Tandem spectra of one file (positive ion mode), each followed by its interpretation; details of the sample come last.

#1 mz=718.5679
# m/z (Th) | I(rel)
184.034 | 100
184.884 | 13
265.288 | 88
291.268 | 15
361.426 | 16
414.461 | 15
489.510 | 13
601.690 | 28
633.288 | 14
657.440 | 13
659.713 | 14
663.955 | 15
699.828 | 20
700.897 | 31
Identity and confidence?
Tentative composition C40H81NO7P+. tR 63.1 min.

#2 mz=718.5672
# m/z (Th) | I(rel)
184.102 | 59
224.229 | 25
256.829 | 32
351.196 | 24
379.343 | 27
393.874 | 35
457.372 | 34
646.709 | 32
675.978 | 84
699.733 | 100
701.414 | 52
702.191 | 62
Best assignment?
Tentative composition C40H81NO7P+. A better scan would help confirm this. tR 61.9 min.

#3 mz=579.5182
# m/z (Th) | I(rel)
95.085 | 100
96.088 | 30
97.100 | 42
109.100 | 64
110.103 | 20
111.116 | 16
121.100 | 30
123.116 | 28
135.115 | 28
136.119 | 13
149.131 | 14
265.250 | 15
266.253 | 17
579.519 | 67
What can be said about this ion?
By mass alone: 149.131 C11H17+, 135.115 C10H15+, 123.116 C9H15+, 121.100 C9H13+, 111.116 C8H15+, 109.100 C8H13+, 97.100 C7H13+, 95.085 C7H11+. tR 61.5 min.

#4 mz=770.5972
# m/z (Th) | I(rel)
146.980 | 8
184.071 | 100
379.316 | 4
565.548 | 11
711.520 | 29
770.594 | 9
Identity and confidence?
Tentative composition C42H86NNaO7P+. Likely class: Glycerophospholipids. tR 62.6 min.
Peak assignments: 770.594 = C42H86NNaO7P+ (precursor); 711.520 = C39H77NaO7P+ (loss of C3H9N); 565.548 = C37H73O3+; 379.316 = C24H43O3+; 146.980 = C2H5NaO4P+

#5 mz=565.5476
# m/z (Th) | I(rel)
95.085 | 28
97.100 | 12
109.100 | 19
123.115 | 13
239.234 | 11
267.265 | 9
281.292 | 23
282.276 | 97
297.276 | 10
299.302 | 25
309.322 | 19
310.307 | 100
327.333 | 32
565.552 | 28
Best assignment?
By mass alone: 123.115 C9H15+, 109.100 C8H13+, 97.100 C7H13+, 95.085 C7H11+. tR 61.6 min.

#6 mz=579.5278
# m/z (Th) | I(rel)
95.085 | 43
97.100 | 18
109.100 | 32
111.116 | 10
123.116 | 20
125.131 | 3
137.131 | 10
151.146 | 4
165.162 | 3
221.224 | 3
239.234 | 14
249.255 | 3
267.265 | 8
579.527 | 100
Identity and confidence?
Tentative composition C37H71O4+. tR 63.4 min.
Peak assignments: 579.527 = C37H71O4+ (precursor); 267.265 = C18H35O+; 249.255 = C18H33+; 239.234 = C16H31O+; 221.224 = C16H29+; 165.162 = C12H21+; 151.146 = C11H19+; 137.131 = C10H17+; 125.131 = C9H17+; 123.116 = C9H15+; 111.116 = C8H15+; 109.100 = C8H13+; 97.100 = C7H13+; 95.085 = C7H11+

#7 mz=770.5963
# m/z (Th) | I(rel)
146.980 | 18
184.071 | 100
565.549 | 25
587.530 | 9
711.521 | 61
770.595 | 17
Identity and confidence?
Tentative composition C42H86NNaO7P+. tR 61.6 min.
Peak assignments: 770.595 = C42H86NNaO7P+ (precursor); 711.521 = C39H77NaO7P+ (loss of C3H9N); 587.530 = C37H72NaO3+; 565.549 = C37H73O3+; 146.980 = C2H5NaO4P+

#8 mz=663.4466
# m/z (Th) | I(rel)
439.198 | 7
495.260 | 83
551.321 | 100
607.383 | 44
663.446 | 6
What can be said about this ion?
[M+H]+ of C42H63O4P, probably Tris(2,4-di-tert-butylphenyl)phosphate, CC(C)(C)c1ccc(OP(=O)(Oc2ccc(C(C)(C)C)cc2C(C)(C)C)Oc2ccc(C(C)(C)C)cc2C(C)(C)C)c(C(C)(C)C)c1. Likely class: Organic phosphoric acids and derivatives. tR 62.9 min.
Candidates for C42H63O4P [M+H]+, with the chance of each: Tris(2,4-di-tert-butylphenyl)phosphate, CC(C)(C)c1ccc(OP(=O)(Oc2ccc(C(C)(C)C)cc2C(C)(C)C)Oc2ccc(C(C)(C)C)cc2C(C)(C)C)c(C(C)(C)C)c1 80%; tris(3,5-ditert-butylphenyl) phosphate, CC(C)(C)c1cc(OP(=O)(Oc2cc(C(C)(C)C)cc(C(C)(C)C)c2)Oc2cc(C(C)(C)C)cc(C(C)(C)C)c2)cc(C(C)(C)C)c1 4%; none of these 16%
Peak assignments: 663.446 = C42H64O4P+ (precursor); 607.383 = C38H56O4P+ (loss of C4H8); 551.321 = C34H48O4P+; 495.260 = C30H40O4P+; 439.198 = C26H32O4P+

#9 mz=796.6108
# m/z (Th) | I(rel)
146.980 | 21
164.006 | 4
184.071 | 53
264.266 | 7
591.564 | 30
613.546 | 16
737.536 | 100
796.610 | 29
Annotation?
Tentative composition C44H88NNaO7P+. Likely class: Glycerophospholipids. tR 62.1 min.
Peak assignments: 796.610 = C44H88NNaO7P+ (precursor); 737.536 = C41H79NaO7P+ (loss of C3H9N); 613.546 = C39H74NaO3+; 264.266 = C18H34N+; 164.006 = C2H8NNaO4P+; 146.980 = C2H5NaO4P+

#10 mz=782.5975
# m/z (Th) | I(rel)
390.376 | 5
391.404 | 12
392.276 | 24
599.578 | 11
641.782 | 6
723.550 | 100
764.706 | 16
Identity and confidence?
The ion is C45H85NO7P+. A better scan would help confirm this. tR 62.3 min.

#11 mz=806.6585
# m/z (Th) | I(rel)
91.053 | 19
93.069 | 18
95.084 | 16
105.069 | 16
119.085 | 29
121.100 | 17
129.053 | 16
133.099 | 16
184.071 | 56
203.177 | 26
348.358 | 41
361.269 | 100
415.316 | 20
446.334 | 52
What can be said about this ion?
By mass alone: 133.099 C10H13+, 129.053 C6H9O3+, 121.100 C9H13+, 119.085 C9H11+, 105.069 C8H9+, 95.084 C7H11+, 93.069 C7H9+, 91.053 C7H7+. tR 61.4 min.

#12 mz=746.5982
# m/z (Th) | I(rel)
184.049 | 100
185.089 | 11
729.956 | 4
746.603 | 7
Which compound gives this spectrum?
Likely formula C42H84NO7P ([M+H]+, ion C42H85NO7P+). tR 63.0 min.

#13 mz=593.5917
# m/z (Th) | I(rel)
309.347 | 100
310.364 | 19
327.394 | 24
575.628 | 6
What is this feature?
The ion is C38H77N2O2+. A better scan would help confirm this. Much of the strong signal is not assigned to this ion. tR 62.9 min.

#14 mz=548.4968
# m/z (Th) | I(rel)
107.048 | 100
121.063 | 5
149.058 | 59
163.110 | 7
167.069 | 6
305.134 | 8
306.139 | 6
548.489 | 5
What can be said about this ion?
[M+NH4]+ of C35H62O3; a weak lead is Irganox 1076, CCCCCCCCCCCCCCCCCCOC(=O)CCc1cc(C(C)(C)C)c(O)c(C(C)(C)C)c1 or something close to it. tR 62.3 min.
Candidates for C35H62O3 [M+NH4]+, with the chance of each: Irganox 1076, CCCCCCCCCCCCCCCCCCOC(=O)CCc1cc(C(C)(C)C)c(O)c(C(C)(C)C)c1 55%; CCCCCCCCCCCC(CCCCCC)OC(=O)CCc1cc(C(C)(C)C)c(O)c(C(C)(C)C)c1 5%; CCCCCCCCCCCCCCC(CCC)OC(=O)CCc1cc(C(C)(C)C)c(O)c(C(C)(C)C)c1 4%; octadecyl 3-(2,5-ditert-butyl-4-hydroxyphenyl)propanoate, CCCCCCCCCCCCCCCCCCOC(=O)CCc1cc(C(C)(C)C)c(O)cc1C(C)(C)C 3%; octadecyl 3-(2,6-ditert-butyl-4-hydroxyphenyl)propanoate, CCCCCCCCCCCCCCCCCCOC(=O)CCc1c(C(C)(C)C)cc(O)cc1C(C)(C)C 3%; none of these 30%
Peak assignments: 167.069 = C9H11O3+; 163.110 = C11H15O+; 149.058 = C9H9O2+; 121.063 = C8H9O+; 107.048 = C7H7O+

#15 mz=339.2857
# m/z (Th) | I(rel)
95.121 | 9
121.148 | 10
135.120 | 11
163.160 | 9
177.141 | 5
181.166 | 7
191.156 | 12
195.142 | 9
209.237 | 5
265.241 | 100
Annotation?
The ion is C21H39O3+. A better scan would help confirm this. Much of the strong signal is not assigned to this ion. tR 63.4 min.

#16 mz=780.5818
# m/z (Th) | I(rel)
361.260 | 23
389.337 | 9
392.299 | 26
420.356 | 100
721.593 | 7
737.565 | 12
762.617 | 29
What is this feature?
The ion is C45H83NO7P+. Likely class: Glycerophospholipids. A better scan would help confirm this. tR 61.8 min.
Peak assignments: 737.565 = C43H80NO6P+•; 420.356 = C23H51NO3P+; 389.337 = C26H45O2+

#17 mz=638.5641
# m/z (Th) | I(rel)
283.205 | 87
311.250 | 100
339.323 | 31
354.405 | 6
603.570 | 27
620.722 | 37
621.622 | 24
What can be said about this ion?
The ion is C39H76NO5+. A better scan would help confirm this. Much of the strong signal is not assigned to this ion. tR 61.7 min.

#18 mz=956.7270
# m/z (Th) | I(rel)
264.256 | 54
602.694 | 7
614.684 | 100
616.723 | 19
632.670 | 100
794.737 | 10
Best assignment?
The ion is C54H102NO12+. A better scan would help confirm this. tR 62.5 min.

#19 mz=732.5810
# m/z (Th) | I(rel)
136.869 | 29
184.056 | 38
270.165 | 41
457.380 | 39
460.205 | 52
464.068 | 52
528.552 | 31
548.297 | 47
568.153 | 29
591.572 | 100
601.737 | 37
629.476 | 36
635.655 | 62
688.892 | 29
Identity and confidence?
Tentative composition C41H83NO7P+. A better scan would help confirm this. tR 61.7 min.

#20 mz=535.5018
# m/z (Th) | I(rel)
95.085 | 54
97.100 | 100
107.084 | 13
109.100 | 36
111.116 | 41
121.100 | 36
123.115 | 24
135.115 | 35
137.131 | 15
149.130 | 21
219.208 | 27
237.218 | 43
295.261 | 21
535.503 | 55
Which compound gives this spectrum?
Tentative composition C35H67O3+. tR 61.6 min.
Peak assignments: 535.503 = C35H67O3+ (precursor); 295.261 = C19H35O2+; 237.218 = C16H29O+; 219.208 = C16H27+; 149.130 = C11H17+; 137.131 = C10H17+; 135.115 = C10H15+; 123.115 = C9H15+; 121.100 = C9H13+; 111.116 = C8H15+; 109.100 = C8H13+; 107.084 = C8H11+; 97.100 = C7H13+; 95.085 = C7H11+

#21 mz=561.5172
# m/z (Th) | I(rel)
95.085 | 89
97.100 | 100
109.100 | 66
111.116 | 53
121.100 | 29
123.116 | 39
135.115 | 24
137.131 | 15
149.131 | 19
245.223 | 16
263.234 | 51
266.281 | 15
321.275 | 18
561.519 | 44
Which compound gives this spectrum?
By mass alone: 149.131 C11H17+, 137.131 C10H17+, 135.115 C10H15+, 123.116 C9H15+, 121.100 C9H13+, 111.116 C8H15+, 109.100 C8H13+, 97.100 C7H13+, 95.085 C7H11+. Ranked ion formulas (unconfirmed): C37H69O3+ (score 0.26, explains 93%). tR 62.1 min.

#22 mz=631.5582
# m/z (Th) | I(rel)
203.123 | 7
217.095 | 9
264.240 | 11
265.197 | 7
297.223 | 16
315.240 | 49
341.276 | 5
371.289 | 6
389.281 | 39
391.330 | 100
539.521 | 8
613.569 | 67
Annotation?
The ion is C41H75O4+. A better scan would help confirm this. Much of the strong signal is not assigned to this ion. tR 63.4 min.

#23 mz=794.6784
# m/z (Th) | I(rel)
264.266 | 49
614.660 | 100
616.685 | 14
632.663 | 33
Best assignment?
The ion is C48H92NO7+. tR 63.5 min.

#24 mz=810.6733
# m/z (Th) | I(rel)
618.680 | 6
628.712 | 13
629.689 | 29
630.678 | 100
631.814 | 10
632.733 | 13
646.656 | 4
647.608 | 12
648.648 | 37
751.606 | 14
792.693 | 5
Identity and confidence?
Tentative composition C48H92NO8+. A better scan would help confirm this. tR 61.3 min.

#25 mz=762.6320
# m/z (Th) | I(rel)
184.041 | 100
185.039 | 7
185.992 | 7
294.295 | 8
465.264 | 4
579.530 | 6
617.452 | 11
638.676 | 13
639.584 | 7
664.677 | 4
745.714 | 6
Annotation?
A weak lead: PC O-35:0, C43H88NO7P, [M+H]+. A better scan would help confirm this. tR 62.7 min.
Peak assignments: 638.676 = C42H88NO2+

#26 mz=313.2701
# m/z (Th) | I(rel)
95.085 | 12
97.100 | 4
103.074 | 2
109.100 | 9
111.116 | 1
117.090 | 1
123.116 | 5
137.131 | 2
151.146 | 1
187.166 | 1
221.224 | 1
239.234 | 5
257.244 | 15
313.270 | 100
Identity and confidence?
Likely the lipid MG 16:0 (C19H38O4, [M+H-H2O]+). tR 63.2 min.
Peak assignments: 313.270 = C19H37O3+ (precursor); 257.244 = C16H33O2+ (loss of C3H4O); 239.234 = C16H31O+ (loss of C3H6O2); 221.224 = C16H29+ (loss of C3H8O3); 187.166 = C11H23O2+; 151.146 = C11H19+; 137.131 = C10H17+; 123.116 = C9H15+; 117.090 = C6H13O2+; 111.116 = C8H15+; 109.100 = C8H13+; 103.074 = C5H11O2+; 97.100 = C7H13+; 95.085 = C7H11+

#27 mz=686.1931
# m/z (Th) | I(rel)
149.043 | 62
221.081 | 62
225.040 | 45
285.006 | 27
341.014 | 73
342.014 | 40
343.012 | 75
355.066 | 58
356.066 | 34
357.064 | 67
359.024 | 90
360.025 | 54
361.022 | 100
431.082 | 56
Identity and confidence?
By mass alone: 149.043 C5H9O5+. tR 61.4 min.

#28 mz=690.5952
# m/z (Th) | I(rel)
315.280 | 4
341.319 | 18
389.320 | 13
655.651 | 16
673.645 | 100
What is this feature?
Reads as inorganic or metal-containing ion. tR 63.4 min.

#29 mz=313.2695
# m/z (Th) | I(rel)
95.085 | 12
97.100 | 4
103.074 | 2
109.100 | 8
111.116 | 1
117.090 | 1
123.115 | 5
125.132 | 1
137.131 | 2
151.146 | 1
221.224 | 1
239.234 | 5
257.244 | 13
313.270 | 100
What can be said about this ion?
Likely the lipid MG 16:0 (C19H38O4, [M+H-H2O]+). tR 61.2 min.
Peak assignments: 313.270 = C19H37O3+ (precursor); 257.244 = C16H33O2+ (loss of C3H4O); 239.234 = C16H31O+ (loss of C3H6O2); 221.224 = C16H29+ (loss of C3H8O3); 151.146 = C11H19+; 137.131 = C10H17+; 123.115 = C9H15+; 117.090 = C6H13O2+; 111.116 = C8H15+; 109.100 = C8H13+; 103.074 = C5H11O2+; 97.100 = C7H13+; 95.085 = C7H11+

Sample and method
Species: Homo sapiens
Acquired on: LTQ Orbitrap Velos
Preparation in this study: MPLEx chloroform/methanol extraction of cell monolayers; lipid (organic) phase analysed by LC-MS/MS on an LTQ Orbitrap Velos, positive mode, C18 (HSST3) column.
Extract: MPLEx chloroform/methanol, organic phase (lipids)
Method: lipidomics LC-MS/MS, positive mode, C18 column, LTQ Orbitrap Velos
Treatment: pandemic H1N1 influenza virus (Cal04)
Time: 24 h
Material: cultured lung cells, lipid extract
Strain: Calu-3
Study: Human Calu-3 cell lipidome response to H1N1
Tags: omics, lipidomics, H7N9
Accession: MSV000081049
